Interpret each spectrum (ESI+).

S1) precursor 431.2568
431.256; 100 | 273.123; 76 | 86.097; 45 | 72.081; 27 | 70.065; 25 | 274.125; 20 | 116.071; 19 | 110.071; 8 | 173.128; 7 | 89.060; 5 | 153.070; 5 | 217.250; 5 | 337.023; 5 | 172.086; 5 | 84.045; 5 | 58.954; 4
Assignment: Low-mass fragments fit 172.086 C10H10N3+, 116.071 C5H10NO2+, 110.071 C5H8N3+, 89.060 C4H9O2+, 86.097 C5H12N+, 84.045 C4H6NO+, 72.081 C4H10N+, 70.065 C4H8N+. RT = 2.6 min

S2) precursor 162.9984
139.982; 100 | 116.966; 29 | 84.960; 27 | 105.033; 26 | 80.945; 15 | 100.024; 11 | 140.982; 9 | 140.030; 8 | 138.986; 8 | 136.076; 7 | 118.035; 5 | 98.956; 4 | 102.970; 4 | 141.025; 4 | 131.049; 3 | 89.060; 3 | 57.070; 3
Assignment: Likely inorganic or metal-containing ion. Confidence 0.80. RT = 2.6 min

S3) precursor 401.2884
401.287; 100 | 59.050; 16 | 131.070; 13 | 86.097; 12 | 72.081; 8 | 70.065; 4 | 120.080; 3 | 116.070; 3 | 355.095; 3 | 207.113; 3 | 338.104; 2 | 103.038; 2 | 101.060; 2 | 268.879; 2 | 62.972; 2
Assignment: Low-mass fragments fit 120.080 C8H10N+, 116.070 C5H10NO2+, 103.038 C4H7O3+, 101.060 C5H9O2+, 86.097 C5H12N+, 72.081 C4H10N+, 70.065 C4H8N+, 59.050 C3H7O+. RT = 2.6 min

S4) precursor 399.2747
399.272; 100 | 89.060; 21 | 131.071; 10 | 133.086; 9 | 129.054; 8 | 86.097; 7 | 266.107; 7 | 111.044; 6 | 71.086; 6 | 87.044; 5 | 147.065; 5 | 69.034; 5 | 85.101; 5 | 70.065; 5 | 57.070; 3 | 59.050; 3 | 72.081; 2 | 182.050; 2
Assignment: Low-mass fragments fit 131.071 C6H11O3+, 89.060 C4H9O2+, 87.044 C4H7O2+, 86.097 C5H12N+, 85.101 C6H13+, 72.081 C4H10N+, 71.086 C5H11+, 70.065 C4H8N+, 69.034 C4H5O+, 59.050 C3H7O+, 57.070 C4H9+. RT = 2.7 min

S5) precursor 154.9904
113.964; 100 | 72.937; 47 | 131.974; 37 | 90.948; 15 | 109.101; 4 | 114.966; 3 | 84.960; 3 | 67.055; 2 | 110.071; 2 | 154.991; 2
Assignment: Likely inorganic or metal-containing ion. Confidence 0.80. RT = 2.7 min

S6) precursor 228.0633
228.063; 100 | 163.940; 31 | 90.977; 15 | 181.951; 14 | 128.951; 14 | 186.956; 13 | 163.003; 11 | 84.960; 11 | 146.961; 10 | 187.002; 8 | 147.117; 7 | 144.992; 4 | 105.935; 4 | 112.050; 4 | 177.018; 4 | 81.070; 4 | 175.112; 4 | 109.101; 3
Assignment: Likely inorganic or metal-containing ion. Confidence 0.80. RT = 2.7 min

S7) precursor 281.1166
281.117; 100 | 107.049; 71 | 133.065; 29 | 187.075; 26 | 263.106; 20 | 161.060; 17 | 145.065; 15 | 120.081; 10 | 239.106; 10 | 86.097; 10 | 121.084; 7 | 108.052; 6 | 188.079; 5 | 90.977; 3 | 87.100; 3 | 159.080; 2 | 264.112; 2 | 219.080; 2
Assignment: Losses from the precursor: H2O to 263.106, C2H2O to 239.106. Low-mass fragments fit 120.081 C8H10N+, 86.097 C5H12N+. Candidate ion formulas, none certain: C13H18ClN4O+ (77% of fragment height). RT = 2.7 min

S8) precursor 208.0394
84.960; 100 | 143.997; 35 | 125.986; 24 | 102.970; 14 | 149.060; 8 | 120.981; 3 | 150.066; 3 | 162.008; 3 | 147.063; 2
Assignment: Probably not a sample metabolite as such: calcium adduct ion, CaC7H10N3O2+. Confidence 0.80. RT = 2.7 min

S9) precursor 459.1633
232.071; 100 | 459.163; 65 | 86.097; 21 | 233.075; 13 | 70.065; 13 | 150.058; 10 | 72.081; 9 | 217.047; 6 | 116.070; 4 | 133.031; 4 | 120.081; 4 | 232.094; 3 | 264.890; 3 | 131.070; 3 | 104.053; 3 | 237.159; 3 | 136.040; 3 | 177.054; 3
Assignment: Low-mass fragments fit 86.097 C5H12N+, 72.081 C4H10N+, 70.065 C4H8N+. RT = 2.7 min

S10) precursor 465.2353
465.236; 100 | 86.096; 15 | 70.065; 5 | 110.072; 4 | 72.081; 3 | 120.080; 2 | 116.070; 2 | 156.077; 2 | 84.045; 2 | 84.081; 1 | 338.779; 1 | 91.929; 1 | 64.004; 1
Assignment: Ion formula probably C22H33N4O7+. The call may need more than this one scan. Confidence 0.59. RT = 2.8 min.
Peak assignments: m/z 465.236 precursor | m/z 156.077 C6H10N3O2+ | m/z 120.080 C8H10N+ | m/z 116.070 C5H10NO2+ | m/z 110.072 C5H8N3+ | m/z 86.096 C5H12N+ | m/z 84.081 C5H10N+ | m/z 84.045 C4H6NO+ | m/z 72.081 C4H10N+ | m/z 70.065 C4H8N+

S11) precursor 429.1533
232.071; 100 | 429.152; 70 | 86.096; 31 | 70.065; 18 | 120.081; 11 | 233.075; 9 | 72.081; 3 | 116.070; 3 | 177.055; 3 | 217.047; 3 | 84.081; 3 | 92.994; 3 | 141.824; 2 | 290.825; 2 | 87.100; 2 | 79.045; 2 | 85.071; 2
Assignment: Low-mass fragments fit 120.081 C8H10N+, 86.096 C5H12N+, 70.065 C4H8N+. RT = 2.8 min

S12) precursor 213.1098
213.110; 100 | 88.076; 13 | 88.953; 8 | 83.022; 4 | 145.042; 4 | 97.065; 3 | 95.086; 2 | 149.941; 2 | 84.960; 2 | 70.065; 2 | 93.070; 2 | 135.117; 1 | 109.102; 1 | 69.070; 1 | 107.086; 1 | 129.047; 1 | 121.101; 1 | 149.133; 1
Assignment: Low-mass fragments fit 88.076 C4H10NO+, 70.065 C4H8N+, 69.070 C5H9+. RT = 2.8 min

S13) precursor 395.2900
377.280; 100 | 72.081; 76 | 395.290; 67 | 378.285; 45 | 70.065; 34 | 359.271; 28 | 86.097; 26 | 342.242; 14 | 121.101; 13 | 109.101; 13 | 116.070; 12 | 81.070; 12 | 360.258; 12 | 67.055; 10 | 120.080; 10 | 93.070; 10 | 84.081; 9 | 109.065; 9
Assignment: Likely formula C22H38N2O4 ([M+H]+, ion C22H39N2O4+). Confidence 0.87. RT = 2.8 min.
Peak assignments: m/z 395.290 precursor | m/z 377.280 C22H37N2O3+ (loss of H2O) | m/z 359.271 C22H35N2O2+ (loss of 2 H2O) | m/z 342.242 C22H32NO2+ (loss of 2 H2O + NH3) | m/z 121.101 C9H13+ | m/z 120.080 C8H10N+ | m/z 116.070 C5H10NO2+ | m/z 109.101 C8H13+ | m/z 109.065 C7H9O+ | m/z 93.070 C7H9+ | m/z 86.097 C5H12N+ | m/z 84.081 C5H10N+ | m/z 81.070 C6H9+ | m/z 72.081 C4H10N+ | m/z 70.065 C4H8N+ | m/z 67.055 C5H7+

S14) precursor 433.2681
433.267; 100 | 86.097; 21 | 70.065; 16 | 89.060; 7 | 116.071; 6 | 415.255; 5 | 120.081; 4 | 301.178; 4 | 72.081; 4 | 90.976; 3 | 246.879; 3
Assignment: Ion formula probably C24H37N2O5+. This scan alone may not settle the call. Confidence 0.72. RT = 2.8 min.
Peak assignments: m/z 433.267 precursor | m/z 301.178 C19H25O3+ | m/z 120.081 C8H10N+ | m/z 116.071 C5H10NO2+ | m/z 86.097 C5H12N+ | m/z 72.081 C4H10N+ | m/z 70.065 C4H8N+

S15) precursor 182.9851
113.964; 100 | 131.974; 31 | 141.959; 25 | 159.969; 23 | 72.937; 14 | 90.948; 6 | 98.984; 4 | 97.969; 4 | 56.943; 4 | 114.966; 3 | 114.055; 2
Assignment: Likely inorganic or metal-containing ion. Confidence 0.80. RT = 2.8 min

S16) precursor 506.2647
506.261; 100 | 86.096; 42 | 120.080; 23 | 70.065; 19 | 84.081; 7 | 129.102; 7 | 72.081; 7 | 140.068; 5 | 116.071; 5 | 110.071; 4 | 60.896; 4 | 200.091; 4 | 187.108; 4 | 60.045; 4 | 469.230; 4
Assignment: Low-mass fragments fit 120.080 C8H10N+, 116.071 C5H10NO2+, 86.096 C5H12N+, 84.081 C5H10N+, 72.081 C4H10N+, 70.065 C4H8N+, 60.045 C2H6NO+. Candidate ion formulas, none certain: C29H36N3O5+ (84% of fragment height). RT = 2.8 min

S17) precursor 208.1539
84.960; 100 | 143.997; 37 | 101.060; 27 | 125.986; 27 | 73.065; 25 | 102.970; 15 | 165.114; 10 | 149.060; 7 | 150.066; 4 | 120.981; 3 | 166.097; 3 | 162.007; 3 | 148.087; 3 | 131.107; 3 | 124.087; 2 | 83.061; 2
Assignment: Likely formula C9H18O4 ([M+NH4]+, ion C9H22NO4+). Much of the strong signal is not assigned to this ion. RT = 2.8 min

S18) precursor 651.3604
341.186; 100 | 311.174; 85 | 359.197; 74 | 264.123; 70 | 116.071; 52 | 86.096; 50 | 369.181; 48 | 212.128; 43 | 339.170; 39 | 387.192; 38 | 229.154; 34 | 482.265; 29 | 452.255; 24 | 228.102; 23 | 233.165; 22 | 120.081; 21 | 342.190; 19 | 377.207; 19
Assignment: Ion formula probably C32H51N4O10+. Confidence 0.64. RT = 2.9 min.
Peak assignments: m/z 452.255 C28H36O5+• | m/z 387.192 C21H27N2O5+ | m/z 377.207 C20H29N2O5+ | m/z 369.181 C21H25N2O4+ | m/z 359.197 C20H27N2O4+ | m/z 341.186 C20H25N2O3+ | m/z 339.170 C20H23N2O3+ | m/z 311.174 C19H23N2O2+ | m/z 264.123 C14H18NO4+ | m/z 233.165 C14H21N2O+ | m/z 229.154 C11H21N2O3+ | m/z 228.102 C14H14NO2+ | m/z 212.128 C11H18NO3+ | m/z 120.081 C8H10N+ | m/z 116.071 C5H10NO2+ | m/z 86.096 C5H12N+

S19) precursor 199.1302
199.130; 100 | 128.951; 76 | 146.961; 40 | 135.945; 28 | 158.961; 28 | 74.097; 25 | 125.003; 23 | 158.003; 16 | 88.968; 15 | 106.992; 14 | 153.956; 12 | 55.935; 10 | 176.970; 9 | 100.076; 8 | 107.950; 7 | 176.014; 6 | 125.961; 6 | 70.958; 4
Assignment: Ion formula probably C9H20NaO3+. Another ion of the same compound would help confirm this. Much of the strong signal is not assigned to this ion. RT = 2.9 min

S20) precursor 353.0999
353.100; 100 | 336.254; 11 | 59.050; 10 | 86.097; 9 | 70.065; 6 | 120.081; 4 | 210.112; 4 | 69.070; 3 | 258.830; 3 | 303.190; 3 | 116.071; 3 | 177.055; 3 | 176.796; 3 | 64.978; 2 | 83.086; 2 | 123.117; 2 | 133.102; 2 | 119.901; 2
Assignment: Low-mass fragments fit 133.102 C10H13+, 123.117 C9H15+, 120.081 C8H10N+, 116.071 C5H10NO2+, 86.097 C5H12N+, 83.086 C6H11+, 70.065 C4H8N+, 69.070 C5H9+, 59.050 C3H7O+. RT = 2.9 min

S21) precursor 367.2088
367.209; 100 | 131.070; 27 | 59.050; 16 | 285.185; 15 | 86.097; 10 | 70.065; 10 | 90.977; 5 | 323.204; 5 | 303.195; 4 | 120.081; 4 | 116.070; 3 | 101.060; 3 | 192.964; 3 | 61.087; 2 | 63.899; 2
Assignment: Low-mass fragments fit 120.081 C8H10N+, 116.070 C5H10NO2+, 86.097 C5H12N+, 70.065 C4H8N+, 59.050 C3H7O+. RT = 2.9 min

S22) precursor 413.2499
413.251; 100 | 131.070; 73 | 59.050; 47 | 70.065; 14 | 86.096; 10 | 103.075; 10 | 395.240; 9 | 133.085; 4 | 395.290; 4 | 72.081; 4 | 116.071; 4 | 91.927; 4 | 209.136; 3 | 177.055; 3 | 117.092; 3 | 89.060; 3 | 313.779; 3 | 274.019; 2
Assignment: Losses from the precursor: H2O to 395.240. Low-mass fragments fit 116.071 C5H10NO2+, 86.096 C5H12N+, 72.081 C4H10N+, 70.065 C4H8N+, 59.050 C3H7O+. RT = 2.9 min

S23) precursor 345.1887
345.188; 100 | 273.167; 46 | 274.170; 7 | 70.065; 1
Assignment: Likely formula C15H30O7 ([M+Na]+, ion C15H30NaO7+). This scan alone may not settle the call. Confidence 0.81. RT = 2.9 min.
Peak assignments: m/z 345.188 precursor | m/z 273.167 C12H26NaO5+ (loss of C3H4O2)
Structure candidates for C15H30O7 [M+Na]+, most likely first: CCCCOCCOCCOCCOCCOCCC(=O)O (0.39) | CC(O)COC(C)COC(C)COC(C)COCCC(=O)O (0.07) | other (0.54)

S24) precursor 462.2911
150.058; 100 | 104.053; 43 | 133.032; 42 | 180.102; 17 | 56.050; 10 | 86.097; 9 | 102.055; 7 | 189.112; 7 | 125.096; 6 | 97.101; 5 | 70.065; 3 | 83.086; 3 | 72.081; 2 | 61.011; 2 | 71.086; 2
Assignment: Ion formula probably C23H44NO6S+. Confidence 0.72. RT = 2.9 min.
Peak assignments: m/z 189.112 C9H17O4+ | m/z 180.102 C10H14NO2+ | m/z 150.058 C5H12NO2S+ | m/z 133.032 C5H9O2S+ | m/z 125.096 C8H13O+ | m/z 104.053 C4H10NS+ | m/z 102.055 C4H8NO2+ | m/z 97.101 C7H13+ | m/z 86.097 C5H12N+ | m/z 56.050 C3H6N+

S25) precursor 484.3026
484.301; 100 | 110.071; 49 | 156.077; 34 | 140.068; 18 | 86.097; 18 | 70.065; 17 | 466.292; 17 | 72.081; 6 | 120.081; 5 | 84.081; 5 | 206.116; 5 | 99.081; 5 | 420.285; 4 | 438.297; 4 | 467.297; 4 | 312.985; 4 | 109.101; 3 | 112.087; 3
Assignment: Losses from the precursor: H2O to 466.292. Low-mass fragments fit 120.081 C8H10N+, 109.101 C8H13+, 86.097 C5H12N+, 84.081 C5H10N+, 72.081 C4H10N+, 70.065 C4H8N+. RT = 2.9 min

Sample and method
Species: Mus musculus
Mass spectrometer: Q Exactive
Method: C18 UHPLC, Q Exactive, positive mode
Strain: C57BL/6N
Material: feces
Project: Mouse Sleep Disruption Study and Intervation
Tags: Sleep Disruption
MassIVE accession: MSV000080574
